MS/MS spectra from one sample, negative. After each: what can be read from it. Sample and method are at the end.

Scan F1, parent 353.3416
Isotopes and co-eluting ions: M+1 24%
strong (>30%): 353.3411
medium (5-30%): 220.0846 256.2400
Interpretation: Ion formula probably C23H45O2-. This scan alone may not settle the call. Retention time: 673 s.
Structure candidates for C23H46O2 [M-H]-, most likely first: 0.29 Tricosanoate, CCCCCCCCCCCCCCCCCCCCCCC(=O)O; 0.03 decyl tridecanoate, CCCCCCCCCCCCC(=O)OCCCCCCCCCC; 0.68 none of these

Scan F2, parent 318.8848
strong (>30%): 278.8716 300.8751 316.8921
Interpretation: Likely inorganic or metal-containing ion. This scan alone may not settle the call. Retention time: 692 s.

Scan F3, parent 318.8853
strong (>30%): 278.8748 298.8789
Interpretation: Likely inorganic or metal-containing ion. Retention time: 693 s.

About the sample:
Organism: Asparagopsis taxiformis
Mass spectrometer: Bruker timsTOF
Sample metadata: time: Summer; material: gametophyte thalli; sampling year: 2021; temp: 29
Project: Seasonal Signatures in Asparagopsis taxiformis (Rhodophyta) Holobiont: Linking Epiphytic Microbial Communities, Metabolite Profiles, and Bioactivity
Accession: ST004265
